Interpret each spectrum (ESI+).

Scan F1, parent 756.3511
115.0866 220 C5H11N2O+
127.0869 497
141.1020 121 C7H13N2O+
155.0817 895
159.0776 89
169.0972 296 C8H13N2O2+
187.0715 124 C7H11N2O4+
187.1078 999 C8H15N2O3+
226.1190 402 C10H16N3O3+
244.1287 463 C10H18N3O4+
256.1295 267
283.1404 121
325.1520 76
327.1662 82
366.1762 227
412.2212 437
469.2444 94
495.2201 89
513.2266 221
552.2404 299
570.2614 239
756.3488 596 C31H50N9O13+ (precursor)
Which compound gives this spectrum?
Tentative composition C31H50N9O13+. Observed at 1.2 min.

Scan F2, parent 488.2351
86.0601 588 C4H8NO+
86.0965 53 C5H12N+
143.0815 223 C6H11N2O2+
143.1178 92 C7H15N2O+
148.0603 54 C5H10NO4+
170.0447 22
171.0764 368 C7H11N2O3+
187.0713 27
189.0867 23
205.0819 145 C7H13N2O5+
300.1187 32
318.1295 999 C12H20N3O7+
What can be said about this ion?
[M+H]+ of C20H33N5O9; a weak lead is CC(C)CC(NC(=O)CN)C(=O)N1CC(O)CC1C(=O)NCC(=O)NC(CCC(=O)O)C(=O)O or something close to it. Likely class: Carboxylic acids and derivatives. Observed at 1.3 min.
Ranked candidates for C20H33N5O9 [M+H]+: 0.41 CC(C)CC(NC(=O)CN)C(=O)N1CC(O)CC1C(=O)NCC(=O)NC(CCC(=O)O)C(=O)O; 0.04 CCC(C)C(NC(=O)CN)C(=O)N1CC(O)CC1C(=O)NCC(=O)NC(CCC(=O)O)C(=O)O (in silico); 0.55 other

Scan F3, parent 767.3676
115.0865 47 C5H11N2O+
127.0864 378
141.1022 52 C7H13N2O+
153.1017 59 C8H13N2O+
155.0811 425
169.0972 202 C8H13N2O2+
208.1078 50 C10H14N3O2+
224.1047 99
226.1183 89 C10H16N3O3+
242.1132 85 C10H16N3O4+
244.1290 258 C10H18N3O4+
283.1400 66
301.1489 62
352.1606 50
449.2137 50
467.2204 67
485.2370 168
506.2392 61
524.2471 59
542.2562 150 C22H36N7O9+
612.4104 47
767.3705 999 C32H51N10O12+ (precursor)
Identity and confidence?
Ion C32H51N10O12+, likely [M+H]+ of C32H50N10O12; structure open. Observed at 1.3 min.
Ranked candidates for C32H50N10O12 [M+H]+: 0.12 CC(NC(=O)C1CCCN1C(=O)CN)C(=O)NCC(=O)N1CCCC1C(=O)NC(CO)C(=O)NCC(=O)N1CCCC1C(=O)NC(C)C(=O)NCC(=O)O (in silico); 0.88 other

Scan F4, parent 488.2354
86.0601 586 C4H8NO+
86.0965 52 C5H12N+
143.0815 221 C6H11N2O2+
143.1179 97 C7H15N2O+
148.0603 49 C5H10NO4+
170.0450 22
171.0764 356 C7H11N2O3+
187.0710 27
205.0820 142 C7H13N2O5+
300.1180 31
318.1294 999 C12H20N3O7+
Best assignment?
[M+H]+ of C20H33N5O9; a weak lead is CC(C)CC(NC(=O)CN)C(=O)N1CC(O)CC1C(=O)NCC(=O)NC(CCC(=O)O)C(=O)O or something close to it. Observed at 1.4 min.
Ranked candidates for C20H33N5O9 [M+H]+: 0.41 CC(C)CC(NC(=O)CN)C(=O)N1CC(O)CC1C(=O)NCC(=O)NC(CCC(=O)O)C(=O)O; 0.04 CCC(C)C(NC(=O)CN)C(=O)N1CC(O)CC1C(=O)NCC(=O)NC(CCC(=O)O)C(=O)O (in silico); 0.55 other

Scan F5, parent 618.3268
84.0809 212 C5H10N+
86.0602 332 C4H8NO+
101.1074 25
115.0872 25
120.0808 190 C8H10N+
127.0867 131
129.1022 302 C6H13N2O+
130.0862 96 C6H12NO2+
143.0817 86 C6H11N2O2+
147.1129 216 C6H15N2O2+
155.0817 96
171.0764 273 C7H11N2O3+
177.1021 233 C10H13N2O+
209.1289 42 C11H17N2O2+
226.1551 302 C11H20N3O2+
244.1657 604 C11H22N3O3+
283.1760 41
286.1398 59
301.1868 308 C13H25N4O4+
396.2256 53
414.2347 994 C18H32N5O6+
618.3278 999 C29H44N7O8+ (precursor)
Which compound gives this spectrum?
[M+H]+ of C29H43N7O8; probably NCCCCC(NC(=O)C1CCCN1C(=O)CNC(=O)C1CC(O)CN1C(=O)C(Cc1ccccc1)NC(=O)CN)C(=O)O or a near isomer. Observed at 1.4 min.
Ranked candidates for C29H43N7O8 [M+H]+: 0.75 NCCCCC(NC(=O)C1CCCN1C(=O)CNC(=O)C1CC(O)CN1C(=O)C(Cc1ccccc1)NC(=O)CN)C(=O)O; 0.25 other

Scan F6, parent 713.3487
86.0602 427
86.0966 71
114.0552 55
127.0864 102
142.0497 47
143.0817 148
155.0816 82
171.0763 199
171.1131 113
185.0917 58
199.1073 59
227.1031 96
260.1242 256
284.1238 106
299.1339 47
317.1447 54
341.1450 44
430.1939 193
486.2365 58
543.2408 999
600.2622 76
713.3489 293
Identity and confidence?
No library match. Formula: undetermined. By mass alone: 171.0763 C7H11N2O3+, 143.0817 C6H11N2O2+, 114.0552 C5H8NO2+, 86.0966 C5H12N+, 86.0602 C4H8NO+. Observed at 1.4 min.

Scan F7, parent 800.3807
86.0601 185 C4H8NO+
86.0966 647 C5H12N+
127.0867 999
139.0501 125 C6H7N2O2+
155.0814 585
157.1335 123 C8H17N2O+
171.0762 356 C7H11N2O3+
183.1487 121 C10H19N2O+
185.1286 192 C9H17N2O2+
211.1076 66 C10H15N2O3+
242.1497 171 C11H20N3O3+
268.1288 221 C12H18N3O4+
300.1180 310
311.2078 69
397.1712 176
454.1947 112
462.1829 285
559.2374 687
616.2585 357
638.3143 142
725.3392 67
800.3788 378 C33H54N9O14+ (precursor)
What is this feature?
Ion C33H54N9O14+, likely [M+H]+ of C33H53N9O14; structure open. Observed at 1.4 min.

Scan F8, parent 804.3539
86.0604 65 C4H8NO+
127.0867 311
143.0816 53 C6H11N2O2+
155.0812 241
171.0772 129 C7H11N2O3+
183.1130 67
205.0639 56
211.1063 36
228.1346 248
238.1199 50
258.1085 126
268.1312 37
276.1197 412
368.1904 50
373.1720 999
375.1714 77
430.1935 150
448.3618 38
740.3550 45 C31H50N9O12+ (CH4OS lost)
748.6264 48
786.3342 49
804.3552 397 C32H54N9O13S+ (precursor)
Which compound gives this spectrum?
Ion C32H54N9O13S+, likely [M+H]+ of C32H53N9O13S; structure open. Observed at 1.5 min.

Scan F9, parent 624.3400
86.0601 57 C4H8NO+
86.0965 44 C5H12N+
114.0547 23
127.0866 185
142.0504 39
155.0815 148
171.0762 77 C7H11N2O3+
171.1131 41 C8H15N2O2+
187.1077 454 C8H15N2O3+
211.1075 60 C10H15N2O3+
244.1292 96
268.1297 111
268.1655 42 C13H22N3O3+
325.1498 48
357.1772 301 C15H25N4O6+
438.2350 57 C20H32N5O6+
454.2297 999 C20H32N5O7+
511.2512 85 C22H35N6O8+
606.3252 25
624.3368 292 C28H46N7O9+ (precursor)
What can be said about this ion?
Ion C28H46N7O9+, likely [M+H]+ of C28H45N7O9; structure open. Observed at 1.8 min.

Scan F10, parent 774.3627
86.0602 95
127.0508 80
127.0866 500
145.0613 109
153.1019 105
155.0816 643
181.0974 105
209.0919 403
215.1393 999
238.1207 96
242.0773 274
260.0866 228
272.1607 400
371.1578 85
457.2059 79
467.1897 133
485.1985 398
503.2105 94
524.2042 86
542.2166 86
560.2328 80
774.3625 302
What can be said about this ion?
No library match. Formula: undetermined. By mass alone: 86.0602 C4H8NO+. Observed at 1.9 min.

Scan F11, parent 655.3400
86.0605 267 C4H8NO+
97.9623 36
120.1417 38
127.0867 83
141.1025 159 C7H13N2O+
143.0813 87 C6H11N2O2+
155.0816 182
169.0979 316 C8H13N2O2+
171.0763 412 C7H11N2O3+
179.8492 40
226.1187 151 C10H16N3O3+
244.1283 41 C10H18N3O4+
268.1287 151 C12H18N3O4+
311.1685 134
315.1656 380
339.1666 157
358.1711 61
396.1896 71
467.2285 54
485.2359 999
589.8925 50
655.3339 198 C28H47N8O10+ (precursor)
Which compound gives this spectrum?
Ion C28H47N8O10+, likely [M+H]+ of C28H46N8O10; structure open. Observed at 1.9 min.

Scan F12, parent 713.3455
86.0605 290 C4H8NO+
86.0970 268 C5H12N+
115.0870 125 C5H11N2O+
127.0864 620
141.1026 109 C7H13N2O+
155.0815 755
169.0979 313 C8H13N2O2+
171.0773 230 C7H11N2O3+
189.0872 530 C7H13N2O4+
195.1503 259
224.1047 121
226.1187 502 C10H16N3O3+
266.1138 543
302.1341 443 C12H20N3O6+
309.1558 394
311.2086 135 C15H27N4O3+
337.1505 413
366.1780 240 C16H24N5O5+
394.1707 881
497.2743 235
507.2585 305
525.2678 999
What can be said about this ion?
Ion C30H49N8O12+, likely [M+H]+ of C30H48N8O12; structure open. A better scan would help confirm this. Observed at 1.9 min.

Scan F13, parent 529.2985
86.0602 256 C4H8NO+
86.0965 90 C5H12N+
129.1024 63 C6H13N2O+
143.0816 260 C6H11N2O2+
143.1180 101 C7H15N2O+
155.0817 45
157.0975 78 C7H13N2O2+
171.0765 999 C7H11N2O3+
188.1031 85 C7H14N3O3+
189.1237 154 C8H17N2O3+
242.1501 154 C11H20N3O3+
270.1447 504 C12H20N3O4+
288.1552 51 C12H22N3O5+
327.1669 25
341.1813 56 C15H25N4O5+
359.1928 986 C15H27N4O6+
412.2554 103 C19H34N5O5+
440.2503 153 C20H34N5O6+ (C3H7NO2 lost)
Annotation?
Ion C23H41N6O8+, likely [M+H]+ of C23H40N6O8; structure open. Likely class: Carboxylic acids and derivatives. Observed at 2.0 min.

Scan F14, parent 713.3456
86.0601 171 C4H8NO+
86.0965 169 C5H12N+
127.0866 655
132.1020 95 C6H14NO2+
143.0815 106 C6H11N2O2+
155.0816 476
167.0815 46 C8H11N2O2+
171.0768 157 C7H11N2O3+
199.1076 305 C9H15N2O3+
224.1034 213 C10H14N3O3+
227.1028 351
242.1143 46
281.1252 87
284.1237 313 C12H18N3O5+
302.1696 178
341.1459 53
415.2191 257
472.2391 154
525.2319 104
677.3342 45
695.3329 49 C30H47N8O11+ (H2O lost)
713.3461 999 C30H49N8O12+ (precursor)
Which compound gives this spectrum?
Ion C30H49N8O12+, likely [M+H]+ of C30H48N8O12; structure open. Observed at 2.0 min.

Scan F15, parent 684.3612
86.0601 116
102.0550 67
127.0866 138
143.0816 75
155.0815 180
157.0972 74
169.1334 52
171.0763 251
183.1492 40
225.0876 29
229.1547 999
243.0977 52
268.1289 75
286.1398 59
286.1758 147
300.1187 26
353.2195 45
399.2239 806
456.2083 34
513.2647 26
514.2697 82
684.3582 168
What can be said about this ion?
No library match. Ranked ion formulas (unconfirmed): C35H50N5O9+ (score 0.14, explains 100%). By mass alone: 171.0763 C7H11N2O3+, 157.0972 C7H13N2O2+, 143.0816 C6H11N2O2+, 102.0550 C4H8NO2+, 86.0601 C4H8NO+. Observed at 2.0 min.

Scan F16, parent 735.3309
86.0601 410 C4H8NO+
118.0863 76 C5H12NO2+
120.0807 97 C8H10N+
143.0816 254 C6H11N2O2+
145.0608 58 C5H9N2O3+
171.0764 892 C7H11N2O3+
173.0557 61 C6H9N2O4+
175.1077 57 C7H15N2O3+
177.1021 83 C10H13N2O+
188.1031 120 C7H14N3O3+
214.1185 100 C9H16N3O3+
226.1187 110 C10H16N3O3+
242.1135 515 C10H16N3O4+
290.1344 124
297.1552 55
357.1406 336
361.1717 86
414.1615 73
418.2083 93
446.2035 99
513.2295 128 C21H33N6O9+
531.2408 999
What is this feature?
Ion C32H47N8O12+, likely [M+H]+ of C32H46N8O12; structure open. Observed at 2.1 min.
Ranked candidates for C32H46N8O12 [M+H]+: 0.14 CC(NC(=O)CNC(=O)C1CC(O)CN1C(=O)C(Cc1ccccc1)NC(=O)CN)C(=O)NC(CC(=O)O)C(=O)NCC(=O)NC(C(=O)O)C(C)C (in silico); 0.86 other

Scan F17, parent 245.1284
86.0972 59 C5H12N+
120.0808 583 C8H10N+
154.0744 201 C7H10N2O2+•
217.1344 213 C13H17N2O+ (CO lost)
245.1284 999 C14H17N2O2+ (precursor)
Identity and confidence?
[M+H]+ of C14H16N2O2; probably cyclo(L-Phe-D-Pro), O=C1NC(Cc2ccccc2)C(=O)N2CCCC12 or a near isomer. Likely class: Carboxylic acids and derivatives. Observed at 2.3 min.
Ranked candidates for C14H16N2O2 [M+H]+: 0.72 cyclo(L-Phe-D-Pro), O=C1NC(Cc2ccccc2)C(=O)N2CCCC12; 0.28 other

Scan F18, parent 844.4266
86.0601 120 C4H8NO+
86.0965 114 C5H12N+
120.0808 65 C8H10N+
127.0865 201
143.0816 137 C6H11N2O2+
155.0814 427
171.0760 408 C7H11N2O3+
172.1082 176 C7H14N3O2+
177.1024 59 C10H13N2O+
188.1031 41 C7H14N3O3+
203.1026 999 C8H15N2O4+
240.1711 61 C12H22N3O2+
242.1133 65 C10H16N3O4+
260.1227 190
284.1593 108
357.1757 233
373.1708 739
389.2036 162
444.2599 120
472.2579 110
640.3263 265
844.4210 129 C39H58N9O12+ (precursor)
What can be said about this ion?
Tentative composition C39H58N9O12+. Observed at 2.5 min.

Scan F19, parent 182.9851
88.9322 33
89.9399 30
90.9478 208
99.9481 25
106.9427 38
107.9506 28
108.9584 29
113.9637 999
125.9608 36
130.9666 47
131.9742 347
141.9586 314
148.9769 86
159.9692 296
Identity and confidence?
Likely inorganic or metal-containing ion. Observed at 2.5 min.

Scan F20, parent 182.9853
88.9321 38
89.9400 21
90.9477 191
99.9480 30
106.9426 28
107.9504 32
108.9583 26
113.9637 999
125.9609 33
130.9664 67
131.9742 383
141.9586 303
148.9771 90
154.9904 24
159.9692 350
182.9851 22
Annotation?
Likely inorganic or metal-containing ion. Observed at 2.6 min.

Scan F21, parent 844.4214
86.0602 76 C4H8NO+
86.0962 54 C5H12N+
127.0866 95
143.0818 102 C6H11N2O2+
155.0808 370
171.0763 407 C7H11N2O3+
172.1078 56 C7H14N3O2+
188.1028 71 C7H14N3O3+
203.1024 999 C8H15N2O4+
242.1137 75
256.1663 88 C12H22N3O3+
260.1233 185 C10H18N3O5+
268.1658 57 C13H22N3O3+
357.1768 646
373.1714 433
460.2562 79
472.2528 61
640.3256 259
Annotation?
Tentative composition C39H58N9O12+. Observed at 2.6 min.

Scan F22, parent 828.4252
86.0968 40 C5H12N+
120.0811 53 C8H10N+
127.0870 130
155.0816 660
160.7970 30
172.1088 188 C7H14N3O2+
173.1340 33
203.1026 830 C8H15N2O4+
240.1732 44
242.1147 45
260.1245 185
325.1893 49
343.1580 38
344.3377 38
357.1770 999
444.2608 70
472.2590 71
543.5311 33
624.3389 184
704.2946 40
713.6191 42
828.4183 44 C39H58N9O11+ (precursor)
What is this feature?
Ion C39H58N9O11+, likely [M+H]+ of C39H57N9O11; structure open. Observed at 2.7 min.

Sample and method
Organism: Bacillus
Instrument: Q Exactive
Preparation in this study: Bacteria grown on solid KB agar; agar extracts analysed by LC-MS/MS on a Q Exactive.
Time: 24 h
Title: Pseud Bac interaction
